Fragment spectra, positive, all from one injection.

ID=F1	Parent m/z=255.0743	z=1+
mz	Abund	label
69.0343	4
70.0658	8	C4H8N+
83.0608	4
84.0449	10	C4H6NO+
85.0292	3
97.0290	100	C5H5O2+
98.0604	4	C5H8NO+
109.0288	5	C6H5O2+
114.0554	24	C5H8NO2+
127.0393	4	C6H7O3+
127.0507	7	C5H7N2O2+
127.0869	3
130.0502	11	C5H8NO3+
142.0500	12	C6H8NO3+
155.0817	61	C7H11N2O2+
164.0705	4
192.0659	4
221.0917	4
226.0716	4
238.0713	15
238.1196	21
255.0750	56	precursor
END
Ion formula probably C9H16KN2O4+. This ion alone may not settle the call. Confidence 0.65. It comes off at 50 s.

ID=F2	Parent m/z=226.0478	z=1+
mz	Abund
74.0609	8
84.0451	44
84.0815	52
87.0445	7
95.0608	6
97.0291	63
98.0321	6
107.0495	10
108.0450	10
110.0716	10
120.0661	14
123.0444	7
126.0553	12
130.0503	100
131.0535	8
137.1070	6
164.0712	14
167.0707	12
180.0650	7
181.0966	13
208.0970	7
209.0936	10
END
Fragments with one fitting formula: 130.0503 C5H8NO3+, 126.0553 C6H8NO2+, 123.0444 C7H7O2+, 120.0661 C4H10NO3+, 110.0716 C5H8N3+, 108.0450 C6H6NO+, 107.0495 C7H7O+, 97.0291 C5H5O2+, 95.0608 C5H7N2+, 87.0445 C4H7O2+, 84.0815 C5H10N+, 84.0451 C4H6NO+. Often a marker: 84.0815 (lysine or pipecolate immonium), 84.0451 (glutamate or glutamine fragment); isomers are possible. Formula candidates: C6H13NO6P+ (62% of fragment height); C7H13ClNO5+ (62% of fragment height). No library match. It comes off at 50 s.

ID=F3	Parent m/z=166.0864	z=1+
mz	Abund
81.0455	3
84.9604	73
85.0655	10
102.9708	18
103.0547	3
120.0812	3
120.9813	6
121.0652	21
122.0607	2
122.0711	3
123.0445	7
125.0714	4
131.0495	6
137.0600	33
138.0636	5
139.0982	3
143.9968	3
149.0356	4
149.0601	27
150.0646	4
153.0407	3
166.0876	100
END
Composition C9H12NO2+; not identified further. It comes off at 50 s.

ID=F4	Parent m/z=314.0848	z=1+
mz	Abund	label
70.0660	3	C4H8N+
84.0815	3
89.0604	2
97.0291	37	C5H5O2+
98.0323	3
117.0550	2
135.0657	2
136.0622	64
137.0666	4
152.0708	4	C8H10NO2+
164.0571	3
164.0707	22	C9H10NO2+
178.0730	2
179.0375	2
224.0537	5	C8H11NNaO5+
273.0954	3
278.0655	3
296.0749	25	C11H15NNaO7+
297.0790	4
297.1097	4
314.0869	100	precursor
END
Ion formula probably C11H17NNaO8+. Confidence 0.53. It comes off at 50 s.

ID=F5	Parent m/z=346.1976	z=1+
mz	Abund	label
70.0659	56	C4H8N+
81.0343	13	C5H5O+
84.0452	13	C4H6NO+
84.0815	71	C5H10N+
86.0607	13	C4H8NO+
86.0970	12	C5H12N+
112.0764	20	C6H10NO+
123.0444	15	C7H7O2+
129.1024	13	C6H13N2O+
130.0867	100	C6H12NO2+
154.0865	19	C8H12NO2+
166.0865	29	C9H12NO2+
167.0702	14	C9H11O3+
168.1018	12	C9H14NO2+
184.0975	23	C9H14NO3+
185.0930	11	C8H13N2O3+
217.1191	19	C9H17N2O4+
220.1180	15	C9H18NO5+
262.1085	12
328.1397	41
329.1367	16
329.1745	14
END
Ion formula probably C15H28N3O6+. Confidence 0.83. It comes off at 51 s.
Chance of each structure for C15H27N3O6 [M+H]+: O=C(O)CCN1CCN(CCC(=O)O)CCN(CCC(=O)O)CC1: 0.19; other: 0.81

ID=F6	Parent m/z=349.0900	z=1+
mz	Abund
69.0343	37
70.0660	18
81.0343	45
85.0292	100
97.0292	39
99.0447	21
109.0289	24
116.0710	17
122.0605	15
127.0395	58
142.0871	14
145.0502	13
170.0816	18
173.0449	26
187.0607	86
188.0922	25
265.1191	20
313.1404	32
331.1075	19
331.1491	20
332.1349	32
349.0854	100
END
Fragments with one fitting formula: 173.0449 C7H9O5+, 170.0816 C8H12NO3+, 145.0502 C6H9O4+, 142.0871 C7H12NO2+, 127.0395 C6H7O3+, 122.0605 C7H8NO+, 116.0710 C5H10NO2+, 109.0289 C6H5O2+, 99.0447 C5H7O2+, 97.0292 C5H5O2+, 85.0292 C4H5O2+, 81.0343 C5H5O+. Formula: undetermined. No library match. It comes off at 51 s.

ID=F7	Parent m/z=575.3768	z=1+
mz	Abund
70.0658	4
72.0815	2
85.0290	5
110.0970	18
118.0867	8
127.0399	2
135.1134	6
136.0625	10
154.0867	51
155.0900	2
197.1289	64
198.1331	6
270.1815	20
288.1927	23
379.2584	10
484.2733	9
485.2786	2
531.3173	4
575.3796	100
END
Formula candidates: C26H51N6O8+ (86% of fragment height). Top candidate: [M+H]+ of C26H50N6O8. Assuming C26H51N6O8+: peaks explained: 531.3173 C23H43N6O8+, 288.1927 C13H26N3O4+, 270.1815 C13H24N3O3+, 197.1289 C10H17N2O2+, 154.0867 C8H12NO2+, 136.0625 C5H6N5+, 135.1134 C5H15N2O2+, 118.0867 C5H12NO2+, 110.0970 C7H12N+, 85.0290 C4H5O2+, 70.0658 C4H8N+. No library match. It comes off at 51 s.

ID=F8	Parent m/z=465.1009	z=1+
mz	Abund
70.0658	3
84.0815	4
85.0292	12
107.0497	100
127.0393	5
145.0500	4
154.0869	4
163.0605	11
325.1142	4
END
Fragments with one fitting formula: 163.0605 C6H11O5+, 127.0393 C6H7O3+, 107.0497 C7H7O+, 85.0292 C4H5O2+. Formula: undetermined. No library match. It comes off at 52 s.

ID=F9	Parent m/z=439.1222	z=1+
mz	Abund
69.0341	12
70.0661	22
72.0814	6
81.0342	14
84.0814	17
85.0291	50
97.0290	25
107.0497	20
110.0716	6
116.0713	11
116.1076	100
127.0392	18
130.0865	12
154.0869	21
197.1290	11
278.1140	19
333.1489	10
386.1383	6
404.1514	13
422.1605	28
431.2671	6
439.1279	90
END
Fragments with one fitting formula: 154.0869 C8H12NO2+, 130.0865 C6H12NO2+, 127.0392 C6H7O3+, 116.1076 C6H14NO+, 116.0713 C5H10NO2+, 110.0716 C5H8N3+, 107.0497 C7H7O+, 97.0290 C5H5O2+, 85.0291 C4H5O2+, 84.0814 C5H10N+, 81.0342 C5H5O+, 72.0814 C4H10N+, 69.0341 C4H5O+. Often a marker: 84.0814 (lysine or pipecolate immonium); isomers are possible. Formula: undetermined. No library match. It comes off at 52 s.

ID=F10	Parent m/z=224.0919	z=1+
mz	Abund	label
62.0608	4	C2H8NO+
74.0608	18	C3H8NO+
86.0608	19	C4H8NO+
87.0447	21	C4H7O2+
96.0451	4	C5H6NO+
97.0291	4	C5H5O2+
117.0703	5	C9H9+
124.0396	4	C6H6NO2+
137.0602	7	C8H9O2+
139.0869	14
145.0651	6	C10H9O+
152.0709	5	C8H10NO2+
158.0819	4	C7H12NO3+
161.0599	23	C10H9O2+
165.0542	4
178.0866	100	C10H12NO2+
179.0909	13
180.1018	12	C10H14NO2+
188.0921	17
206.1029	40
207.1083	5
224.0923	89	precursor
END
Tentatively CC1(C(=O)O)NCCc2cc(O)c(O)cc21 (C11H13NO4, [M+H]+). Confidence 0.63. It comes off at 54 s.
Chance of each structure for C11H13NO4 [M+H]+: CC1(C(=O)O)NCCc2cc(O)c(O)cc21: 0.63; CC1NC(C(=O)O)Cc2cc(O)c(O)cc21: 0.08; 3-(3,4-dihydroxyphenyl)-2-(ethenylamino)propanoic acid, C=CNC(Cc1ccc(O)c(O)c1)C(=O)O: 0.07; other: 0.22

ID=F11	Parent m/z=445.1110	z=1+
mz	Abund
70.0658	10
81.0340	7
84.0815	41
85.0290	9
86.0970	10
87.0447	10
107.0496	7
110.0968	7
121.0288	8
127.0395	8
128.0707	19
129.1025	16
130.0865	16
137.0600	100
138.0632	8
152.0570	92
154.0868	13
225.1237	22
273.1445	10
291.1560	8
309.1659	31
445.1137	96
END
Fragments with one fitting formula: 154.0868 C8H12NO2+, 130.0865 C6H12NO2+, 129.1025 C6H13N2O+, 128.0707 C6H10NO2+, 127.0395 C6H7O3+, 110.0968 C7H12N+, 107.0496 C7H7O+, 87.0447 C4H7O2+, 86.0970 C5H12N+, 85.0290 C4H5O2+, 84.0815 C5H10N+, 81.0340 C5H5O+, 70.0658 C4H8N+. Often a marker: 84.0815 (lysine or pipecolate immonium); isomers are possible. Formula: undetermined. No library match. It comes off at 54 s.

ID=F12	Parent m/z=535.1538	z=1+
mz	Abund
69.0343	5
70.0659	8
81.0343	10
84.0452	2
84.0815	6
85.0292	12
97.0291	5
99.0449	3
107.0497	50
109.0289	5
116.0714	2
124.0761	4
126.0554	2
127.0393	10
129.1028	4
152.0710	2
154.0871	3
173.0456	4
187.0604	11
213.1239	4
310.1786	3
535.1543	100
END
Fragments with one fitting formula: 173.0456 C7H9O5+, 154.0871 C8H12NO2+, 129.1028 C6H13N2O+, 127.0393 C6H7O3+, 124.0761 C7H10NO+, 109.0289 C6H5O2+, 107.0497 C7H7O+, 99.0449 C5H7O2+, 97.0291 C5H5O2+, 85.0292 C4H5O2+, 84.0815 C5H10N+, 81.0343 C5H5O+. Formula candidates: C28H27N2O7S+ (84% of fragment height). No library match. It comes off at 55 s.

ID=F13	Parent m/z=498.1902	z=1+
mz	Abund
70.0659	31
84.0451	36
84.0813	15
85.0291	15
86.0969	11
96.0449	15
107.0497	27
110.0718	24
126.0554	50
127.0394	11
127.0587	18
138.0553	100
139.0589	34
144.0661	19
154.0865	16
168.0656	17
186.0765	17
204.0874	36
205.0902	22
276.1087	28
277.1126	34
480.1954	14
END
Fragments with one fitting formula: 154.0865 C8H12NO2+, 144.0661 C6H10NO3+, 138.0553 C7H8NO2+, 127.0394 C6H7O3+, 126.0554 C6H8NO2+, 110.0718 C5H8N3+, 107.0497 C7H7O+, 96.0449 C5H6NO+, 86.0969 C5H12N+, 85.0291 C4H5O2+, 84.0813 C5H10N+, 84.0451 C4H6NO+, 70.0659 C4H8N+. Often a marker: 110.0718 (histidine immonium), 84.0451 (glutamate or glutamine fragment), 70.0659 (proline immonium); isomers are possible. Formula: undetermined. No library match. It comes off at 55 s.

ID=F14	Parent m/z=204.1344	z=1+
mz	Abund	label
61.0292	4	C2H5O2+
69.0343	51	C4H5O+
70.0659	32	C4H8N+
71.0499	7	C4H7O+
72.0451	12	C3H6NO+
73.0289	4	C3H5O2+
81.0341	39	C5H5O+
84.0451	16	C4H6NO+
85.0291	84	C4H5O2+
97.0291	100	C5H5O2+
99.0445	17	C5H7O2+
103.0390	5	C4H7O3+
109.0289	43	C6H5O2+
113.0713	20	C5H9N2O+
126.0918	6	C7H12NO+
127.0393	43
139.0397	6
145.0499	8
151.8440	4
159.0767	34	C6H11N2O3+
187.0606	12
204.1342	13	precursor
END
Ion formula probably C8H18N3O3+. Confidence 0.65. It comes off at 55 s.

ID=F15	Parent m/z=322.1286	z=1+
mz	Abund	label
61.0291	3	C2H5O2+
69.0342	7	C4H5O+
85.0292	12	C4H5O2+
87.0446	3	C4H7O2+
97.0292	6	C5H5O2+
123.0557	40
127.0392	2
132.0807	3	C9H10N+
135.0553	4
142.0654	26	C10H8N+
143.0729	5
144.0808	11	C10H10N+
145.0844	3
158.0603	4	C10H8NO+
160.0760	58	C10H10NO+
161.0795	8
180.0771	12
322.1289	100	precursor
END
Likely formula C16H19NO6 ([M+H]+, ion C16H20NO6+). Confidence 0.84. It comes off at 57 s.

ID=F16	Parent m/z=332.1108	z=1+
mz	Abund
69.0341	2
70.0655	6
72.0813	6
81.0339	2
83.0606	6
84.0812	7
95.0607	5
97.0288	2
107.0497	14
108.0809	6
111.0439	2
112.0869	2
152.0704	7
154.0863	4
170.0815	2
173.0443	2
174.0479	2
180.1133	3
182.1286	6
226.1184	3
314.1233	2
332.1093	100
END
Fragments with one fitting formula: 170.0815 C8H12NO3+, 108.0809 C7H10N+, 107.0497 C7H7O+, 97.0288 C5H5O2+, 95.0607 C5H7N2+, 84.0812 C5H10N+, 83.0606 C4H7N2+, 81.0339 C5H5O+, 72.0813 C4H10N+, 70.0655 C4H8N+, 69.0341 C4H5O+. Often a marker: 84.0812 (lysine or pipecolate immonium), 70.0655 (proline immonium); isomers are possible. Formula: undetermined. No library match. It comes off at 57 s.

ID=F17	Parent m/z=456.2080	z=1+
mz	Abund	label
69.0343	8	C4H5O+
70.0659	12	C4H8N+
85.0290	19	C4H5O2+
86.0971	22	C5H12N+
88.0400	25	C3H6NO2+
97.0290	8	C5H5O2+
121.0653	21	C8H9O+
127.0396	10	C6H7O3+
132.1021	13	C6H14NO2+
138.0920	8	C8H12NO+
142.0864	8	C7H12NO2+
144.1024	9	C7H14NO2+
164.1075	6	C10H14NO+
210.1131	14	C11H16NO3+
212.1284	7	C11H18NO3+
229.1551	100
230.1391	29	C11H20NO4+
258.1340	24	C12H20NO5+
276.1448	48	C12H22NO6+
438.1973	49
439.2021	13
456.2050	14	precursor
END
Likely formula C18H33NO12 ([M+H]+, ion C18H34NO12+). This scan alone may not settle the call. Confidence 0.88. It comes off at 58 s.

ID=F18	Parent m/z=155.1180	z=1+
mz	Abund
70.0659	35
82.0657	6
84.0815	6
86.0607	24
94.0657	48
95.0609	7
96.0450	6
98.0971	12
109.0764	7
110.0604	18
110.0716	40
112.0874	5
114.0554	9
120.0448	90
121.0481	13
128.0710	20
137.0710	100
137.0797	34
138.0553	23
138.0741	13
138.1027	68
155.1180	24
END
Ion formula probably C8H15N2O+. Much of the strong signal is not assigned to this ion. It comes off at 59 s.

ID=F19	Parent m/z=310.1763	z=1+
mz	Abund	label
70.0659	100	C4H8N+
71.0692	5
82.0658	8	C5H8N+
84.0452	4	C4H6NO+
84.0815	8	C5H10N+
98.0607	17	C5H8NO+
107.0498	18	C7H7O+
116.0711	21	C5H10NO2+
126.0554	13	C6H8NO2+
131.0707	12	C6H11O3+
137.0601	9	C8H9O2+
141.1025	5	C7H13N2O+
161.0713	5	C9H9N2O+
175.1195	5
187.1081	10	C8H15N2O3+
195.1135	9	C10H15N2O2+
205.1185	10	C8H17N2O4+
213.1238	58	C10H17N2O3+
214.1276	8
251.1368	4
293.1149	7
310.1771	56	precursor
END
Tentatively Pro-Pro-Pro, O=C(O)C1CCCN1C(=O)C1CCCN1C(=O)C1CCCN1 or a related isomer (C15H23N3O4, [M+H]+). Class: Polypeptides. Confidence 0.52. It comes off at 60 s.
Chance of each structure for C15H23N3O4 [M+H]+: Pro-Pro-Pro, O=C(O)C1CCCN1C(=O)C1CCCN1C(=O)C1CCCN1: 0.44; other: 0.56

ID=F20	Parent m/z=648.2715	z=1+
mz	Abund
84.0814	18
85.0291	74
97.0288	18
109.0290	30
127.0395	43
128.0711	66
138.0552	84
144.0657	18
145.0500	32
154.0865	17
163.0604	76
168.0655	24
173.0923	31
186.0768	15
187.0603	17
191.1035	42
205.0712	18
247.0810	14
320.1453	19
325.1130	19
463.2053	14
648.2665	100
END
Fragments with one fitting formula: 173.0923 C7H13N2O3+, 154.0865 C8H12NO2+, 145.0500 C6H9O4+, 144.0657 C6H10NO3+, 138.0552 C7H8NO2+, 128.0711 C6H10NO2+, 127.0395 C6H7O3+, 109.0290 C6H5O2+, 97.0288 C5H5O2+, 85.0291 C4H5O2+, 84.0814 C5H10N+. Often a marker: 84.0814 (lysine or pipecolate immonium); isomers are possible. Formula: undetermined. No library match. It comes off at 61 s.

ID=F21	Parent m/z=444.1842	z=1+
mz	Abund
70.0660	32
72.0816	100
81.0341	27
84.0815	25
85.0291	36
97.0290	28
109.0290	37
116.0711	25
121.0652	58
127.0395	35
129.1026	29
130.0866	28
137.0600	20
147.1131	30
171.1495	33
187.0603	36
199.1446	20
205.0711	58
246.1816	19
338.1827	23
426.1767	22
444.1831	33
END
Fragments with one fitting formula: 171.1495 C9H19N2O+, 147.1131 C6H15N2O2+, 130.0866 C6H12NO2+, 129.1026 C6H13N2O+, 127.0395 C6H7O3+, 121.0652 C8H9O+, 116.0711 C5H10NO2+, 109.0290 C6H5O2+, 97.0290 C5H5O2+, 85.0291 C4H5O2+, 84.0815 C5H10N+, 81.0341 C5H5O+, 72.0816 C4H10N+. Often a marker: 84.0815 (lysine or pipecolate immonium); isomers are possible. Formula candidates: C16H26N7O8+ (91% of fragment height). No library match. It comes off at 61 s.

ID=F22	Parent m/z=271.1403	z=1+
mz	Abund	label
60.0565	9
70.0659	36	C4H8N+
85.0291	28	C4H5O2+
86.0324	12
112.0873	6	C5H10N3+
114.0553	10	C5H8NO2+
127.0392	10	C6H7O3+
128.0425	7
128.0711	32	C6H10NO2+
130.0979	18	C5H12N3O+
130.1234	7	C7H16NO+
145.0500	7	C6H9O4+
146.0534	11
163.0604	24
164.0638	26
166.0866	76	C9H12NO2+
167.0901	8
180.1021	25	C10H14NO2+
212.0919	10	C10H14NO4+
253.1254	5
254.1123	12
271.1398	100	precursor
END
Likely formula C11H18N4O4 ([M+H]+, ion C11H19N4O4+). Class: Carboxylic acids and derivatives. Confidence 0.83. It comes off at 62 s.

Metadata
Sample origin: Cyrtopodium glutiniferum
Mass spectrometer: Q Exactive Plus
Preparation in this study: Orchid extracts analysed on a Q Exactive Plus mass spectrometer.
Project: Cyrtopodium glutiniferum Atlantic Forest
